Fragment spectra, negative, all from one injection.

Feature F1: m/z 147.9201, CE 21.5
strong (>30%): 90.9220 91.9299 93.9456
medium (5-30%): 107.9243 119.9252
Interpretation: Likely inorganic or metal-containing ion. Estimated probability 0.80. Eluted at 16.2 min.

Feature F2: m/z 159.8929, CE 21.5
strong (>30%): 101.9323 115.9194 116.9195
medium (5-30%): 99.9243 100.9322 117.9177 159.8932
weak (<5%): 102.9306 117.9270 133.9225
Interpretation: Likely inorganic or metal-containing ion. Estimated probability 0.80. The spectrum may be mixed. Eluted at 16.1 min.

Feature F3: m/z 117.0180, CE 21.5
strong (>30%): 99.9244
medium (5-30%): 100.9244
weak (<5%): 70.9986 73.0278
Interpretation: Likely inorganic or metal-containing ion. This scan alone may not settle the call. Estimated probability 0.78. The spectrum may be mixed. Eluted at 16.1 min.

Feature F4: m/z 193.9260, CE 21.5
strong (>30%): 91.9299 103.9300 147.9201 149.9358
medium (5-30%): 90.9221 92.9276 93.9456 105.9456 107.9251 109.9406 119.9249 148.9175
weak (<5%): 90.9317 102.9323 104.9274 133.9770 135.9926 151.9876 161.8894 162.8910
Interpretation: Likely inorganic or metal-containing ion. Estimated probability 0.80. Eluted at 16.1 min.

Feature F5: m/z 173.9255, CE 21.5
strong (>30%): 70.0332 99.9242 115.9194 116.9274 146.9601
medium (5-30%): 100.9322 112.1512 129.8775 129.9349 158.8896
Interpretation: Likely inorganic or metal-containing ion. Estimated probability 0.80. Eluted at 16.1 min.

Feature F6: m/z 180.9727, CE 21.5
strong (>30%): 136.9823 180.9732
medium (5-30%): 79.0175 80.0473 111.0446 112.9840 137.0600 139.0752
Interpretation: Likely inorganic or metal-containing ion. Estimated probability 0.80. Eluted at 16.2 min.

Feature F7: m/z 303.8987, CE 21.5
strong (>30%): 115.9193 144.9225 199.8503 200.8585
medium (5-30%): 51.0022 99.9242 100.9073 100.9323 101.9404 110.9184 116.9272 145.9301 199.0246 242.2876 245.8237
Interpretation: Likely inorganic or metal-containing ion. Estimated probability 0.80. Eluted at 16.1 min.

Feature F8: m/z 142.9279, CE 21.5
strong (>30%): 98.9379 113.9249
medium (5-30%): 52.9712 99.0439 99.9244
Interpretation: Likely inorganic or metal-containing ion. Estimated probability 0.80. Eluted at 16.1 min.

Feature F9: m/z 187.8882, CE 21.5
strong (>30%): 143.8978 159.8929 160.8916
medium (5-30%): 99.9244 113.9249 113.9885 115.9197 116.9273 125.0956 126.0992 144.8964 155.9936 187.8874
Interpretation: Likely inorganic or metal-containing ion. Estimated probability 0.80. The spectrum may be mixed. Eluted at 16.2 min.

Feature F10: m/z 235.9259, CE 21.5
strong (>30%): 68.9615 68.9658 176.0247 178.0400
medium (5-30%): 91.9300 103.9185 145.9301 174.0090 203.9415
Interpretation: Likely inorganic or metal-containing ion. This scan alone may not settle the call. Estimated probability 0.78. Eluted at 16.1 min.

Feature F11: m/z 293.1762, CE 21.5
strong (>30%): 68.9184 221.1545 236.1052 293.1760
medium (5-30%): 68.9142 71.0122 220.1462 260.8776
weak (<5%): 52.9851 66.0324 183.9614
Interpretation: C17H25O4-; most likely C17H26O4 as [M-H]-. No structure assigned. This scan alone may not settle the call. Estimated probability 0.92. Eluted at 16.2 min.
Fragment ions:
220.1462 C14H20O2-•
221.1545 C14H21O2- loss of C3H4O2
236.1052 C13H16O4-•
293.1760 C17H25O4- (precursor)

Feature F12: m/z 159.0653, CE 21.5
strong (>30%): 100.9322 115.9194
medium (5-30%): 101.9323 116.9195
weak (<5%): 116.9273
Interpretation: Likely inorganic or metal-containing ion. Estimated probability 0.80. The spectrum may be mixed. Eluted at 16.1 min.

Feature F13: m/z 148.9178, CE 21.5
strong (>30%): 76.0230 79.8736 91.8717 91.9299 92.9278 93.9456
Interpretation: Likely inorganic or metal-containing ion. This scan alone may not settle the call. Estimated probability 0.78. Eluted at 16.3 min.

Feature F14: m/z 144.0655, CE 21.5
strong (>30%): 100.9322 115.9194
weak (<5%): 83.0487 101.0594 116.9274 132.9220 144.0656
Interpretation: Likely inorganic or metal-containing ion. Estimated probability 0.80. Eluted at 16.1 min.

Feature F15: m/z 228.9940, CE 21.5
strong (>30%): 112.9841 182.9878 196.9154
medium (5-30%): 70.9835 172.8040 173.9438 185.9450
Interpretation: Ion formula probably C4H3F6O4-. Another ion of the same compound would help confirm this. The spectrum may be mixed. Eluted at 16.2 min.

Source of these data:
Organism: Solanum lycopersicum
Instrument: Thermo Q Exactive Plus Orbitrap
Method: C30 reversed phase, negative mode
Strain: Moneymaker
Material: roots
Treatment: hypoxia (48 h waterlogging)
Extract: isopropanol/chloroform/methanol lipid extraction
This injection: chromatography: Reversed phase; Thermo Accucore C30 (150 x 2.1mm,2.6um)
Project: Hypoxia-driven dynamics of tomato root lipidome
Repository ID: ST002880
